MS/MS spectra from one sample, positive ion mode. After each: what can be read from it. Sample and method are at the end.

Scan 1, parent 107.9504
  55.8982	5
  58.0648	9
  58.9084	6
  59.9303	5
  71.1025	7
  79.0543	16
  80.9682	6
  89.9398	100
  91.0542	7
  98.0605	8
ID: No confident formula. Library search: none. Elutes at 43.9 min.

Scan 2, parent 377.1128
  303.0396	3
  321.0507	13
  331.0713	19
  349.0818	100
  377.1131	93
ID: No confident formula. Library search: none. Elutes at 44.0 min.

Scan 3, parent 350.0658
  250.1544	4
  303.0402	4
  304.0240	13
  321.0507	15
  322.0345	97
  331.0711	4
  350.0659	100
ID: No confident formula. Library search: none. Elutes at 44.1 min.

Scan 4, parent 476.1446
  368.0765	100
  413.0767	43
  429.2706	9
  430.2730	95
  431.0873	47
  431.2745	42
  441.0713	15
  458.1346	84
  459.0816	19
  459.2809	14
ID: No confident formula. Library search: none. Elutes at 44.3 min.

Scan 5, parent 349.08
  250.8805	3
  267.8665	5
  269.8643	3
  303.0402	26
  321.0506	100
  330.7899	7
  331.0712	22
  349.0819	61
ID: No confident formula. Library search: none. Elutes at 44.3 min.

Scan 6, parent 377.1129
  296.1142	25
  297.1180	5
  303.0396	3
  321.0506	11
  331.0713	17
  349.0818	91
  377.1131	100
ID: No confident formula. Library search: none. Elutes at 44.5 min.

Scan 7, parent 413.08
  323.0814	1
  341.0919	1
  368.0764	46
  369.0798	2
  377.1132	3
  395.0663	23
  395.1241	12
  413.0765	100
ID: No confident formula. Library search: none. Elutes at 44.6 min.

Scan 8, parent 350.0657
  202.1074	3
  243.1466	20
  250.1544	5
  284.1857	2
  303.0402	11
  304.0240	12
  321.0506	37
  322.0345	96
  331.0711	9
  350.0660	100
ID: No confident formula. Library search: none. Elutes at 44.6 min.

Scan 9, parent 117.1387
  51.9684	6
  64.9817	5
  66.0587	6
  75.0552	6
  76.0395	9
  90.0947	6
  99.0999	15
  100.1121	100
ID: By mass alone: 100.1121 C6H14N+. No confident formula. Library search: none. Elutes at 44.7 min.

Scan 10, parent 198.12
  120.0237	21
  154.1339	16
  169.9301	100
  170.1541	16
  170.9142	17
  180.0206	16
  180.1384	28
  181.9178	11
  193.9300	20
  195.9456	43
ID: No confident formula. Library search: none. Elutes at 44.7 min.

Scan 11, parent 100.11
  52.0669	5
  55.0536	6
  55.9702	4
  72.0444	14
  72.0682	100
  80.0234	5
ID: By mass alone: 55.0536 C4H7+. No confident formula. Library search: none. Elutes at 45.0 min.

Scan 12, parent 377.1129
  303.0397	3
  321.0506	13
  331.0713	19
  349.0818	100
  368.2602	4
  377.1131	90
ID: No confident formula. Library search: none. Elutes at 45.1 min.

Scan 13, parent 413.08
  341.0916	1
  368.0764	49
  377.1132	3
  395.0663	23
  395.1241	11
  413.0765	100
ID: No confident formula. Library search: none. Elutes at 45.1 min.

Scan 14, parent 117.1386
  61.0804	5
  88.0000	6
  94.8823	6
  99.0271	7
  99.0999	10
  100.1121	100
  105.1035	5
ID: By mass alone: 100.1121 C6H14N+. No confident formula. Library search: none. Elutes at 45.3 min.

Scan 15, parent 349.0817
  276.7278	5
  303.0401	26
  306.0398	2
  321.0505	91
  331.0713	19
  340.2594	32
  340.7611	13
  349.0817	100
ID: No confident formula. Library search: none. Elutes at 45.4 min.

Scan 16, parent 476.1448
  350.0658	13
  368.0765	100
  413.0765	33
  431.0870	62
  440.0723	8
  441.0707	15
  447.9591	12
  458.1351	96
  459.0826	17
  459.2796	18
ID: No confident formula. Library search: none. Elutes at 45.5 min.

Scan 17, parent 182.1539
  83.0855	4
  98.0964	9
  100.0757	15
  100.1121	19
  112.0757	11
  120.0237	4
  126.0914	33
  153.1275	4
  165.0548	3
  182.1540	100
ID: By mass alone: 100.1121 C6H14N+, 98.0964 C6H12N+, 83.0855 C6H11+. No confident formula. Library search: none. Elutes at 45.6 min.

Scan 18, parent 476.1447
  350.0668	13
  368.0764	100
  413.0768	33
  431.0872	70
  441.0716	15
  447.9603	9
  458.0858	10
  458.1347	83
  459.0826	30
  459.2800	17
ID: No confident formula. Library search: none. Elutes at 46.0 min.

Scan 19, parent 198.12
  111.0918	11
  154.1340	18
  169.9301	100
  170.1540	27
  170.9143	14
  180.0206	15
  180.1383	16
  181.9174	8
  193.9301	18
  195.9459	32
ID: No confident formula. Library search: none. Elutes at 46.1 min.

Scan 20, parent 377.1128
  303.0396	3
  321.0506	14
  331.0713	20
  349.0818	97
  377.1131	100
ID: No confident formula. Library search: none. Elutes at 46.2 min.

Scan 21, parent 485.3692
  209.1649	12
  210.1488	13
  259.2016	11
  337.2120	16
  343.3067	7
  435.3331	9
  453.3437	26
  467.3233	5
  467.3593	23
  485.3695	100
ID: No confident formula. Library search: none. Elutes at 46.3 min.

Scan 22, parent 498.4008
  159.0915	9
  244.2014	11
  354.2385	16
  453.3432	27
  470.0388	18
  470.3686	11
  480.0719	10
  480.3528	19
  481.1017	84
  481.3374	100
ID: By mass alone: 159.0915 C10H11N2+. No confident formula. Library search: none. Elutes at 46.3 min.

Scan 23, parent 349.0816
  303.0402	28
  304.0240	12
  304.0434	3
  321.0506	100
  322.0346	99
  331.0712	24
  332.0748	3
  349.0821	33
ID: No confident formula. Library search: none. Elutes at 46.3 min.

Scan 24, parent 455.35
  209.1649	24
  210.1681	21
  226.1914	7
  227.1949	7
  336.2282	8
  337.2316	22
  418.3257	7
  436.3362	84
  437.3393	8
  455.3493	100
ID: Best ion formula, uncertain: C24H45N4O4+. The selected precursor is its M+2 isotope peak. Elutes at 46.4 min.

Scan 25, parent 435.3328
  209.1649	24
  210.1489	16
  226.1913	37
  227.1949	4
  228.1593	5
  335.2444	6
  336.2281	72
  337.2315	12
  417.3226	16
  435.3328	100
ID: No confident formula. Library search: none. Elutes at 46.4 min.

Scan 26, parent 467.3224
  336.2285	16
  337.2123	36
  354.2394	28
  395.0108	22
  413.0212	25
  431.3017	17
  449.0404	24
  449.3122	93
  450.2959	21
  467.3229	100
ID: No confident formula. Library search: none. Elutes at 46.5 min.

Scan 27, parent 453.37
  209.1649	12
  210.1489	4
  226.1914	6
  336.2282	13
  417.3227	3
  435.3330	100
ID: No confident formula. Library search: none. Elutes at 46.6 min.

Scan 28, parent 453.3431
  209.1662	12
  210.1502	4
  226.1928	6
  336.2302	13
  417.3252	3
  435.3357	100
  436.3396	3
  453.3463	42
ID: No confident formula. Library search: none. Elutes at 46.6 min.

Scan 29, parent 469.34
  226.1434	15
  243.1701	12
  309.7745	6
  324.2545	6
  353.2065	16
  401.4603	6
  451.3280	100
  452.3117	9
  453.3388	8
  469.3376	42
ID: No confident formula. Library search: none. Elutes at 46.7 min.

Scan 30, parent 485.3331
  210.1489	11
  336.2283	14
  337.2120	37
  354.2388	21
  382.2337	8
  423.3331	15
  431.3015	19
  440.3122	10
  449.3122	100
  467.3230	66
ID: No confident formula. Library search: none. Elutes at 46.7 min.

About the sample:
Source given for the study: environmental samples
Acquired on: LTQ Orbitrap Velos Pro
Preparation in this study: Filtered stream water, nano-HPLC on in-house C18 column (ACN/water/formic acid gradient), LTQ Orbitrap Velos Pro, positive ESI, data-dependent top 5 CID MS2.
Health: hydraulic fracturing impacted
Microcosm type: abiotic
Material: stream water
Treatment: DBNPA biocide
Setting: Alex Branch stream
Time: day 14
Data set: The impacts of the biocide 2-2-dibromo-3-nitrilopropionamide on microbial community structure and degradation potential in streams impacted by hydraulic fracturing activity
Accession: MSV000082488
